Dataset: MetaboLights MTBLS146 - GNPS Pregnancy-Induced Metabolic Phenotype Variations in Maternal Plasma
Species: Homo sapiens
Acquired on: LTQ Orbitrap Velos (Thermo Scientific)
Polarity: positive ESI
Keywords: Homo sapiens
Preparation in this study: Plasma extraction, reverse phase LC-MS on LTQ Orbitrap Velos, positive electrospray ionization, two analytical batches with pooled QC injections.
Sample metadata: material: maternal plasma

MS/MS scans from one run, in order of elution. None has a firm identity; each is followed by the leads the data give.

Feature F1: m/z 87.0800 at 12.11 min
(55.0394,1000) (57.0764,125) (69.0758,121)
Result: Best ion formula, uncertain: C5H11O+. A better scan would help confirm this. Some main peaks are unassigned, so the spectrum may be mixed.

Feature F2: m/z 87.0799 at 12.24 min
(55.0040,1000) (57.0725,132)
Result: The ion is C5H11O+. A better scan would help confirm this. Some main peaks are unassigned, so the spectrum may be mixed.

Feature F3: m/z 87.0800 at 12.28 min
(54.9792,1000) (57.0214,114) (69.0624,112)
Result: The ion is C5H11O+. A better scan would help confirm this. Some main peaks are unassigned, so the spectrum may be mixed.

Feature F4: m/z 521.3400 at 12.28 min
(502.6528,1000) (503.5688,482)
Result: Best ion formula, uncertain: C26H51NO7P+. What was isolated is the M+1 isotope of that ion.

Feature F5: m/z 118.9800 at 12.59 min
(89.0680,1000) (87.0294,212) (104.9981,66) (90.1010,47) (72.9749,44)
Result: Likely inorganic or metal-containing ion. A better scan would help confirm this. Confidence 0.78.

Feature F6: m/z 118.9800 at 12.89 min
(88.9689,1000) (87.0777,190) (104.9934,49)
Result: Likely inorganic or metal-containing ion. A better scan would help confirm this. Confidence 0.78.

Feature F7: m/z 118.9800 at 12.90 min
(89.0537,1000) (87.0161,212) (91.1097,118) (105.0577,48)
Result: Likely inorganic or metal-containing ion. A better scan would help confirm this. Confidence 0.78.

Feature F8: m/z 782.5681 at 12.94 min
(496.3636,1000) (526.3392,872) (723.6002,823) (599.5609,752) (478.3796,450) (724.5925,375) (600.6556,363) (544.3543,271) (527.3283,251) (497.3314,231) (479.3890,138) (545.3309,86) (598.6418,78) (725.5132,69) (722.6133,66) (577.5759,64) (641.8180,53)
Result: Best ion formula, uncertain: C44H81NO8P+. A better scan would help confirm this.

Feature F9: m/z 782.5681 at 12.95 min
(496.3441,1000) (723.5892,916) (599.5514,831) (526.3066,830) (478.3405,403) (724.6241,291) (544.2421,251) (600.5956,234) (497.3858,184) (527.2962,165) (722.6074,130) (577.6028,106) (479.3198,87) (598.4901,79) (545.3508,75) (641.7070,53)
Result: Fragments: 599.5514 C37H76O3P+, 598.4901 C35H69NO4P+, 496.3441 C24H51NO7P+. Probably PC 36:4, C44H80NO8P, as [M+H]+. Confidence 0.74.

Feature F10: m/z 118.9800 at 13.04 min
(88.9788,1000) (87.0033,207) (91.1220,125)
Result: Likely inorganic or metal-containing ion. A better scan would help confirm this. Confidence 0.78.

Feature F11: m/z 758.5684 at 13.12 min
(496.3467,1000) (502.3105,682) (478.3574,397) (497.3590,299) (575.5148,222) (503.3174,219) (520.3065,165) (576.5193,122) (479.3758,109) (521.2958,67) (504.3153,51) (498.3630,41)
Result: Best ion formula, uncertain: C42H81NO8P+. A better scan would help confirm this. Some main peaks are unassigned, so the spectrum may be mixed.

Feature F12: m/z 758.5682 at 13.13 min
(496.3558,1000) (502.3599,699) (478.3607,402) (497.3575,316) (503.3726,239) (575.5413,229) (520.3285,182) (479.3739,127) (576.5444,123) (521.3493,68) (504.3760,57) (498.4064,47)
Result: Tentatively the lipid PC 34:2 (C42H80NO8P, [M+H]+). A better scan would help confirm this. Confidence 0.58.

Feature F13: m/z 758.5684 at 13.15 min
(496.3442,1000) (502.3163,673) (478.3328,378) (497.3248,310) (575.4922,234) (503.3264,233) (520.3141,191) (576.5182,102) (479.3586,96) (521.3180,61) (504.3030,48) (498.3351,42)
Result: Fragments: 498.3351 C27H49NO5P+, 497.3248 C24H50O8P+, 496.3442 C24H51NO7P+. Tentatively the lipid PC 34:2 (C42H80NO8P, [M+H]+). Confidence 0.61.

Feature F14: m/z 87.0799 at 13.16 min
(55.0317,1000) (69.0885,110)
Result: Best ion formula, uncertain: C5H11O+. A better scan would help confirm this. Some main peaks are unassigned, so the spectrum may be mixed.

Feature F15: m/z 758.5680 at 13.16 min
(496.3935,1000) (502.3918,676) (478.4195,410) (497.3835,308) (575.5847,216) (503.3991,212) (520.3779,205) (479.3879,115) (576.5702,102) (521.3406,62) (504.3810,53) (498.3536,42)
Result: Best ion formula, uncertain: C42H81NO8P+. A better scan would help confirm this. Confidence 0.77.

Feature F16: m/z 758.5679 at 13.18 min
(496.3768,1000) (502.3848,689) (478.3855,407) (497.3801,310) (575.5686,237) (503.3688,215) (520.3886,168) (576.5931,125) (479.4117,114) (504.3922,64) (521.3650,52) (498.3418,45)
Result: Tentatively the lipid PC 34:2 (C42H80NO8P, [M+H]+). A better scan would help confirm this. Confidence 0.58.
